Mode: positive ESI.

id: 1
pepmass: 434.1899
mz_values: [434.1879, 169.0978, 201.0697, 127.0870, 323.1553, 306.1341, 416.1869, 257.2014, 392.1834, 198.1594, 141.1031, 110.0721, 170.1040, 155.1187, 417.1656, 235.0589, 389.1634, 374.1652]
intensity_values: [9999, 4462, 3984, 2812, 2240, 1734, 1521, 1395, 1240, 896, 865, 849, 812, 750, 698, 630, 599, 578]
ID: Ion C17H32N5O4S2+, likely [M+H]+ of C17H31N5O4S2; structure open. A better scan would help confirm this. RT = 0.4 min.
Peak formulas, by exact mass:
- 434.1879 C17H32N5O4S2+ (precursor)
- 417.1656 C17H29N4O4S2+
- 323.1553 C15H23N4O2S+
- 169.0978 C8H13N2O2+
- 155.1187 C8H15N2O+
- 141.1031 C7H13N2O+
- 127.0870 C6H11N2O+
- 110.0721 C5H8N3+

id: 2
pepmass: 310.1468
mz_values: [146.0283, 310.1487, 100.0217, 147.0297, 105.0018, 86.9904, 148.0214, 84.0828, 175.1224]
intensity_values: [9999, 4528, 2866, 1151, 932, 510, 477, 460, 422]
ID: Ion C16H24NO3S+, likely [M+H]+ of C16H23NO3S; structure open. A better scan would help confirm this. RT = 2.4 min.
Candidates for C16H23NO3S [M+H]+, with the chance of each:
- CCC(C)(C)c1ccc(OCC2NC(C(=O)O)CS2)cc1: 0.13
- Cc1ccc(C(C)(C)C)c(OCC2NC(C(=O)O)CS2)c1: 0.03
- not listed: 0.84
Peak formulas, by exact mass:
- 310.1487 C16H24NO3S+ (precursor)
- 148.0214 C8H6NS+
- 146.0283 C5H8NO2S+
- 105.0018 C3H5O2S+
- 100.0217 C4H6NS+
- 86.9904 C3H3OS+

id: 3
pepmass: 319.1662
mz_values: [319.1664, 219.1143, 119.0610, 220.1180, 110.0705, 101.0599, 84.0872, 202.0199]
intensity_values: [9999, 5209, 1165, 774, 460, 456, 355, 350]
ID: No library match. Formula candidates: C17H23N2O4+ (60% of fragment height). Low-mass fragments fit 119.0610 C7H7N2+. RT = 2.6 min

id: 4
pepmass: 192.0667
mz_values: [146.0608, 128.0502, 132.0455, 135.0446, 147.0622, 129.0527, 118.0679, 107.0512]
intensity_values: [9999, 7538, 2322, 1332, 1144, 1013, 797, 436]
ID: Likely (2-oxo-2,3-dihydro-1H-indol-3-yl)acetic acid, O=C(O)CC1C(O)=Nc2ccccc21 (C10H9NO3, [M+H]+). Likely class: Indoles and derivatives. RT = 2.7 min.
Candidates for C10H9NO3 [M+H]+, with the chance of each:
- (2-oxo-2,3-dihydro-1H-indol-3-yl)acetic acid, O=C(O)CC1C(O)=Nc2ccccc21: 0.88
- not listed: 0.12
Peak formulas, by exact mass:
- 146.0608 C9H8NO+
- 135.0446 C8H7O2+
- 132.0455 C8H6NO+ (piece *C1C(O)=Nc2ccccc21)
- 128.0502 C9H6N+

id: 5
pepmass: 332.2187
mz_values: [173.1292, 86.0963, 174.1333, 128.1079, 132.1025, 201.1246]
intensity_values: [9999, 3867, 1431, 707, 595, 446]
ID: [M+H]+ of C15H29N3O5; a weak lead is Ser-Ile-Leu, CCC(C)C(NC(=O)C(N)CO)C(=O)NC(CC(C)C)C(=O)O or something close to it. RT = 3.1 min.
Candidates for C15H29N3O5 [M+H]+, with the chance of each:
- Ser-Ile-Ile, CCC(C)C(NC(=O)C(NC(=O)C(N)CO)C(C)CC)C(=O)O: 0.16
- Ser-Ile-Leu, CCC(C)C(NC(=O)C(N)CO)C(=O)NC(CC(C)C)C(=O)O: 0.10
- Ser-Leu-Leu, CC(C)CC(NC(=O)C(CC(C)C)NC(=O)C(N)CO)C(=O)O: 0.04
- Ser-Leu-Ile, CCC(C)C(NC(=O)C(CC(C)C)NC(=O)C(N)CO)C(=O)O: 0.04
- not listed: 0.66
Peak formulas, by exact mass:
- 201.1246 C9H17N2O3+
- 173.1292 C8H17N2O2+
- 132.1025 C6H14NO2+
- 128.1079 C7H14NO+
- 86.0963 C5H12N+

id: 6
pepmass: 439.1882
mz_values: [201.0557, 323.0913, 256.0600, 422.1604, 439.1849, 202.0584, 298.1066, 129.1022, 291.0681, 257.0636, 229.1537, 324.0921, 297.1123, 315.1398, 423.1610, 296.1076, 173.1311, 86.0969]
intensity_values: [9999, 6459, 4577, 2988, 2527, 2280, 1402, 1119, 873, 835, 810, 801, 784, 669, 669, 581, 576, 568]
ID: Ion C24H27N2O6+, likely [M+H]+ of C24H26N2O6; structure open. RT = 3.3 min.
Peak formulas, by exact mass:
- 439.1849 C24H27N2O6+ (precursor)
- 422.1604 C24H24NO6+
- 323.0913 C19H15O5+
- 315.1398 C22H19O2+
- 297.1123 C18H17O4+
- 296.1076 C21H14NO+
- 256.0600 C14H10NO4+
- 201.0557 C12H9O3+
- 129.1022 C6H13N2O+
- 86.0969 C5H12N+

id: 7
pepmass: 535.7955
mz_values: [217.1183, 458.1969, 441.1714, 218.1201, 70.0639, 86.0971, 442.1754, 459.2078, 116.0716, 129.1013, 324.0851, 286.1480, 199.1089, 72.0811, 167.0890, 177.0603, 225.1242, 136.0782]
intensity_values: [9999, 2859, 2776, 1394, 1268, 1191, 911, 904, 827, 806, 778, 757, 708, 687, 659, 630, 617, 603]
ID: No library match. No confident formula. Low-mass fragments fit 116.0716 C5H10NO2+, 86.0971 C5H12N+, 72.0811 C4H10N+. RT = 3.3 min

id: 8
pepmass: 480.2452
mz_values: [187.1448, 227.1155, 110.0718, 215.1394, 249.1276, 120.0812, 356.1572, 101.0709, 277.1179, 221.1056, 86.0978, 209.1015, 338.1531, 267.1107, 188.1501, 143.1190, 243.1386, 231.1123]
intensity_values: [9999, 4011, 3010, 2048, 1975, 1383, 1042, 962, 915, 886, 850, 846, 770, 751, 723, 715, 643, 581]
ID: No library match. No confident formula. Low-mass fragments fit 143.1190 C7H15N2O+, 120.0812 C8H10N+, 101.0709 C4H9N2O+. RT = 3.5 min

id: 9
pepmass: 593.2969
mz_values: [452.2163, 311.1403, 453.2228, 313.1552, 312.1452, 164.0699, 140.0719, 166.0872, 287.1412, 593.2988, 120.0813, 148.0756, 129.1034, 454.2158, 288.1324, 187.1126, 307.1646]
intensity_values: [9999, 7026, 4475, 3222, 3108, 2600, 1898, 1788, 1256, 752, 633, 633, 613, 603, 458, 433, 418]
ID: Ion C32H41N4O7+, likely [M+H]+ of C32H40N4O7; structure open. RT = 3.6 min.
Peak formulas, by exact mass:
- 593.2988 C32H41N4O7+ (precursor)
- 313.1552 C18H21N2O3+
- 311.1403 C18H19N2O3+
- 287.1412 C16H19N2O3+
- 187.1126 C13H15O+
- 166.0872 C9H12NO2+
- 164.0699 C7H8N4O+•
- 148.0756 C9H10NO+
- 140.0719 C7H10NO2+
- 129.1034 C6H13N2O+
- 120.0813 C8H10N+

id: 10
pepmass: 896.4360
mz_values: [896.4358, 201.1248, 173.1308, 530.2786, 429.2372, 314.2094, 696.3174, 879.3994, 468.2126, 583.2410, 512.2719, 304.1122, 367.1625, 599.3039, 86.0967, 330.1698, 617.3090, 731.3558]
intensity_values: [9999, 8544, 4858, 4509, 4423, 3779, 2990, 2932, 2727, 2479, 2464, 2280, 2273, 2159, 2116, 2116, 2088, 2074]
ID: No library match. No confident formula. Low-mass fragments fit 86.0967 C5H12N+. RT = 3.6 min

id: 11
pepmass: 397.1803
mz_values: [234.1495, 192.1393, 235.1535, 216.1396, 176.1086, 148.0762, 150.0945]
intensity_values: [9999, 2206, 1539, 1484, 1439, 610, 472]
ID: Best ion formula, uncertain: C19H29N2O5S+. RT = 3.6 min.
Peak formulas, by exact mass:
- 234.1495 C14H20NO2+
- 216.1396 C14H18NO+
- 192.1393 C12H18NO+
- 176.1086 C11H14NO+
- 150.0945 C6H16NOS+
- 148.0762 C9H10NO+

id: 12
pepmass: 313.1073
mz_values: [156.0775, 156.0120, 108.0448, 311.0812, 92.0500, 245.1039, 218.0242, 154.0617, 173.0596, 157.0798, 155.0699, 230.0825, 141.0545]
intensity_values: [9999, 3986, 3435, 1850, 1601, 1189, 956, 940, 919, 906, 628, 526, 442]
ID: Best ion formula, uncertain: C18H17O5+. A better scan would help confirm this. Some main peaks are unassigned, so the spectrum may be mixed. RT = 3.9 min

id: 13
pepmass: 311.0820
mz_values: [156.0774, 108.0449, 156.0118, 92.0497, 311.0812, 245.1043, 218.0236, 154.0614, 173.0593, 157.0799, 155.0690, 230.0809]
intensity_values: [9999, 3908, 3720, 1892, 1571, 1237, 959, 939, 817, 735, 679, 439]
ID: Likely Sulfadimethoxine, COc1cc(NS(=O)(=O)c2ccc(N)cc2)nc(OC)n1 (C12H14N4O4S, [M+H]+). Likely class: Benzene and substituted derivatives. RT = 3.9 min.
Candidates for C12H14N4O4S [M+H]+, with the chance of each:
- Sulfadimethoxine, COc1cc(NS(=O)(=O)c2ccc(N)cc2)nc(OC)n1: 0.79
- sulphamoprine, COc1cc(OC)nc(NS(=O)(=O)c2ccc(N)cc2)n1: 0.09
- Sulfadoxine, COc1ncnc(NS(=O)(=O)c2ccc(N)cc2)c1OC: 0.05
- not listed: 0.07
Peak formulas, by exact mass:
- 311.0812 C12H15N4O4S+ (precursor)
- 245.1043 C12H13N4O2+
- 218.0236 C6H8N3O4S+ (piece *S(=O)(=O)Nc1cc(OC)nc(OC)n1)
- 156.0774 C6H10N3O2+ (piece *Nc1cc(OC)nc(OC)n1)
- 156.0118 C6H6NO2S+ (piece *S(=O)(=O)c1ccc(N)cc1)
- 154.0614 C6H8N3O2+ (piece *Nc1cc(OC)nc(OC)n1)
- 108.0449 C6H6NO+
- 92.0497 C6H6N+ (piece *c1ccc(N)cc1)

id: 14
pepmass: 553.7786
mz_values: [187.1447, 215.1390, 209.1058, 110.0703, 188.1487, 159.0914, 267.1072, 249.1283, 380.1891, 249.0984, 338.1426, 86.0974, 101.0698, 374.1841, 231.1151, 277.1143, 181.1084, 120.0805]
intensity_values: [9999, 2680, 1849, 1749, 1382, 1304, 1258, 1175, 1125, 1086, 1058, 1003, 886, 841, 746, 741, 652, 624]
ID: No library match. No confident formula. Low-mass fragments fit 159.0914 C10H11N2+, 120.0805 C8H10N+, 86.0974 C5H12N+. RT = 4.0 min

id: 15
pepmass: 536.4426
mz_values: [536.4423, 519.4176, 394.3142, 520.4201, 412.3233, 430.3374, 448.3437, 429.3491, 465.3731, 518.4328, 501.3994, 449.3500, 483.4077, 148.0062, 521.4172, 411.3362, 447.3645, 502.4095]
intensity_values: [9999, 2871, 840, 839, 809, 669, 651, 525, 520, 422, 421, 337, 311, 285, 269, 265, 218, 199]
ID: Ion C31H58N3O4+, likely [M+H]+ of C31H57N3O4; structure open. RT = 4.0 min

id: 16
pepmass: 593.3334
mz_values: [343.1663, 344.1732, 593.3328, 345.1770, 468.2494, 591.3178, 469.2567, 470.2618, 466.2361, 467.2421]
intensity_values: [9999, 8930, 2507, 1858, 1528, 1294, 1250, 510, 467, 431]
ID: Ion C33H45N4O6+, likely [M+H]+ of C33H44N4O6; structure open. RT = 4.1 min.
Candidates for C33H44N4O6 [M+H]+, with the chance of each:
- CCC1=C(C)C(=O)NC1CC1=NC(=Cc2[nH]c(CC3NC(=O)C(CC)C3C)c(C)c2CCC(=O)O)C(CCC(=O)O)=C1C (in silico): 0.12
- CCC=C(C)C(Cc1[nH]c(C=C2N=C(CC3NC(=O)C(C)=C3CC)C(C)=C2CCC(=O)O)c(CCC(=O)O)c1C)NC=O: 0.04
- not listed: 0.84
Peak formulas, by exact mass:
- 593.3328 C33H45N4O6+ (precursor)
- 469.2567 C26H35N3O5+•
- 468.2494 C26H34N3O5+
- 466.2361 C26H32N3O5+
- 344.1732 C19H24N2O4+•
- 343.1663 C19H23N2O4+

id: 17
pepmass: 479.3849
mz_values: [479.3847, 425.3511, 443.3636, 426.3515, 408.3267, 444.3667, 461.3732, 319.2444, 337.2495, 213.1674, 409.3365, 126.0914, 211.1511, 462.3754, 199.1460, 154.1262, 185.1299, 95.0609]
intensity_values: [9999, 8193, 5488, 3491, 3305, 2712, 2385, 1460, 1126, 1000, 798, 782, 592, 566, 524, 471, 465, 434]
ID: [M+H]+ of C28H50N2O4; probably Putrescine-CA, CC(CCC(=O)NCCCCN)C1CCC2C3C(O)CC4CC(O)CCC4(C)C3CC(O)C12C or a near isomer. RT = 4.3 min.
Candidates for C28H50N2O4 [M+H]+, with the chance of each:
- Putrescine-CA, CC(CCC(=O)NCCCCN)C1CCC2C3C(O)CC4CC(O)CCC4(C)C3CC(O)C12C: 0.48
- CC(CCC(=O)NCCCCN)C1CCC2C3C(O)C(O)C4CC(O)CCC4(C)C3CCC12C (in silico): 0.03
- not listed: 0.49
Peak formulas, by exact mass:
- 479.3847 C28H51N2O4+ (precursor)
- 461.3732 C28H49N2O3+
- 443.3636 C28H47N2O2+
- 408.3267 C28H42NO+
- 337.2495 C19H33N2O3+
- 185.1299 C9H17N2O2+
- 126.0914 C7H12NO+
- 95.0609 C5H7N2+

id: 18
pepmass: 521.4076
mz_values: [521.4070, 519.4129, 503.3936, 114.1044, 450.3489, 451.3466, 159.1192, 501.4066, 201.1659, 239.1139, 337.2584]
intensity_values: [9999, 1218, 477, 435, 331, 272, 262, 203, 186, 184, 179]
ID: Best ion formula, uncertain: C29H53N4O4+. RT = 4.5 min

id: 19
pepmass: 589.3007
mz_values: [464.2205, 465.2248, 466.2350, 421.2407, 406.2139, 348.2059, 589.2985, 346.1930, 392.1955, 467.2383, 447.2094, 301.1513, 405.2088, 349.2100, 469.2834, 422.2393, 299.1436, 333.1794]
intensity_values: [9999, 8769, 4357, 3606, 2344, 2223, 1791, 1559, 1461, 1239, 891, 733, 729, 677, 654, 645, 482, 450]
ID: Ion C33H41N4O6+, likely [M+H]+ of C33H40N4O6; structure open. RT = 4.6 min.
Candidates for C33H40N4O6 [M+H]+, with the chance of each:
- CC=C1C(=CC2=NC(=Cc3[nH]c(CC4NC(=O)C(CC)=C4C)c(C)c3CCC(=O)O)C(CCC(=O)O)=C2C)NC(=O)C1C (in silico): 0.13
- not listed: 0.87
Peak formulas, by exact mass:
- 589.2985 C33H41N4O6+ (precursor)
- 469.2834 C26H37N4O4+
- 466.2350 C26H32N3O5+
- 464.2205 C26H30N3O5+
- 447.2094 C30H27N2O2+
- 406.2139 C24H28N3O3+
- 405.2088 C26H29O4+
- 392.1955 C20H28N2O6+•
- 348.2059 C19H28N2O4+•
- 346.1930 C22H24N3O+
- 333.1794 C13H25N4O6+
- 301.1513 C12H21N4O5+
- 299.1436 C22H19O+

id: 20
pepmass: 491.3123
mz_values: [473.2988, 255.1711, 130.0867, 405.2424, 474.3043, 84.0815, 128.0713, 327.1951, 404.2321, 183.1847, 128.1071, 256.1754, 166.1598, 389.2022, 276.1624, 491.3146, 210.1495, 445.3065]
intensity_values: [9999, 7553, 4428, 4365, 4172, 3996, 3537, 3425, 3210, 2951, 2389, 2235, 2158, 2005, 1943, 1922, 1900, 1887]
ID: Best ion formula, uncertain: C27H43N2O6+. RT = 4.9 min.
Peak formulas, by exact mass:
- 491.3146 C27H43N2O6+ (precursor)
- 445.3065 C26H41N2O4+
- 404.2321 C22H32N2O5+•
- 327.1951 C21H27O3+
- 255.1711 C13H23N2O3+
- 210.1495 C12H20NO2+
- 166.1598 C11H20N+
- 130.0867 C6H12NO2+
- 128.1071 C7H14NO+
- 128.0713 C6H10NO2+
- 84.0815 C5H10N+

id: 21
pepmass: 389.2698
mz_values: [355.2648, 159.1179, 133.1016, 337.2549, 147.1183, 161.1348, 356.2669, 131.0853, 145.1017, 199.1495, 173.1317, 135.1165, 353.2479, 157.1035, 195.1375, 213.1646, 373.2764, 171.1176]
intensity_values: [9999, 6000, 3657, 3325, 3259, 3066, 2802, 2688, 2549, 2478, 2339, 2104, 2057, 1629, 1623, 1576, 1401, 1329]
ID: Composition C24H37O4+; not identified further. RT = 4.9 min

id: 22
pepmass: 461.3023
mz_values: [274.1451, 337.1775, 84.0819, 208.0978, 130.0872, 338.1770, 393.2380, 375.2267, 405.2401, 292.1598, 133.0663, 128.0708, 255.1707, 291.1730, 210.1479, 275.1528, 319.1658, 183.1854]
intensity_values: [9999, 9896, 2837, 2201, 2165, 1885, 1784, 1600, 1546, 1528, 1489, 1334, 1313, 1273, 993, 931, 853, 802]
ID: Ion C26H41N2O5+, likely [M+H]+ of C26H40N2O5; structure open. RT = 5.0 min.
Peak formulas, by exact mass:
- 405.2401 C22H33N2O5+
- 393.2380 C21H33N2O5+
- 337.1775 C17H25N2O5+
- 319.1658 C17H23N2O4+
- 274.1451 C16H20NO3+
- 255.1707 C13H23N2O3+
- 208.0978 C11H14NO3+
- 183.1854 C11H23N2+
- 133.0663 C9H9O+
- 130.0872 C6H12NO2+
- 128.0708 C6H10NO2+
- 84.0819 C5H10N+

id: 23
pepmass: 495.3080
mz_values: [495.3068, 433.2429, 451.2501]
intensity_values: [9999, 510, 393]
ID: Composition C29H44NaO5+; not identified further. Another ion of the same compound would help confirm this. RT = 5.1 min

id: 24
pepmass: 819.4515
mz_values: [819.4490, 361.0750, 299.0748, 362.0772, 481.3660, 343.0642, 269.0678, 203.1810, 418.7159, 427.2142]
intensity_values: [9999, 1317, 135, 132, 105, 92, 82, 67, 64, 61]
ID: [M+Na]+ of C42H68O14; a weak lead is Soyasaponin III, CC1(C)CC(O)C2(C)CCC3(C)C(=CCC4C5(C)CCC(OC6OC(C(=O)O)C(O)C(O)C6OC6OC(CO)C(O)C(O)C6O)C(C)(CO)C5CCC43C)C2C1 or something close to it. Likely class: Prenol lipids. RT = 5.4 min.
Candidates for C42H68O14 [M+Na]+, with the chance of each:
- Soyasaponin III, CC1(C)CC(O)C2(C)CCC3(C)C(=CCC4C5(C)CCC(OC6OC(C(=O)O)C(O)C(O)C6OC6OC(CO)C(O)C(O)C6O)C(C)(CO)C5CCC43C)C2C1: 0.58
- CC1(C)CC2C3=CCC4C5(C)CCC(OC6OC(C(=O)O)C(O)C(O)C6OC6OC(CO)C(O)C(O)C6O)C(C)(CO)C5CCC4(C)C3(C)CCC2(C)CC1O: 0.06
- CC1(C)CCC2(CO)C(O)CC3(C)C(=CCC4C5(C)CCC(OC6OC(C(=O)O)C(O)C(O)C6OC6OC(CO)C(O)C(O)C6O)C(C)(C)C5CCC43C)C2C1: 0.06
- not listed: 0.30
Peak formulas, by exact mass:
- 819.4490 C42H68NaO14+ (precursor)
- 481.3660 C30H50NaO3+
- 427.2142 C25H31O6+
- 361.0750 C12H18NaO11+
- 343.0642 C12H16NaO10+
- 299.0748 C11H16NaO8+
- 269.0678 C12H13O7+
- 203.1810 C15H23+

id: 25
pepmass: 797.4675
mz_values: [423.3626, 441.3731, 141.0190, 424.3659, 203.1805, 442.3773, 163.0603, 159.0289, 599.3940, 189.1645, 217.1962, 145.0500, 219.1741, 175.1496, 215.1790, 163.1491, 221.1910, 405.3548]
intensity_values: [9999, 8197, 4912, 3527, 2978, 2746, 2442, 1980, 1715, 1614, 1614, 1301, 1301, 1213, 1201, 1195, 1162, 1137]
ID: [M+H]+ of C42H68O14; a weak lead is Soyasaponin III, CC1(C)CC(O)C2(C)CCC3(C)C(=CCC4C5(C)CCC(OC6OC(C(=O)O)C(O)C(O)C6OC6OC(CO)C(O)C(O)C6O)C(C)(CO)C5CCC43C)C2C1 or something close to it. RT = 5.4 min.
Candidates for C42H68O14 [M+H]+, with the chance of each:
- Soyasaponin III, CC1(C)CC(O)C2(C)CCC3(C)C(=CCC4C5(C)CCC(OC6OC(C(=O)O)C(O)C(O)C6OC6OC(CO)C(O)C(O)C6O)C(C)(CO)C5CCC43C)C2C1: 0.69
- CC1(C)CC2C3=CCC4C5(C)CCC(OC6OC(C(=O)O)C(O)C(O)C6OC6OC(CO)C(O)C(O)C6O)C(C)(CO)C5CCC4(C)C3(C)CCC2(C)CC1O: 0.07
- not listed: 0.24
Peak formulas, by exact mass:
- 599.3940 C36H55O7+
- 441.3731 C30H49O2+
- 423.3626 C30H47O+
- 405.3548 C30H45+
- 221.1910 C15H25O+
- 219.1741 C15H23O+
- 217.1962 C16H25+
- 215.1790 C16H23+
- 203.1805 C15H23+
- 189.1645 C14H21+
- 175.1496 C13H19+
- 163.1491 C12H19+
- 163.0603 C6H11O5+
- 159.0289 C6H7O5+
- 145.0500 C6H9O4+
- 141.0190 C6H5O4+

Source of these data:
Sample origin: Mus musculus
Mass spectrometer: maXis
Sample: method: C18 UHPLC maXis positive; treatment: control (no stimulation); time: post-injection day 1; latitude and longitude as deposited: 34.15 N, 118.14 W; extract: 50% methanol; material: fecal pellet; genotype: ChAT-Cre
Dataset: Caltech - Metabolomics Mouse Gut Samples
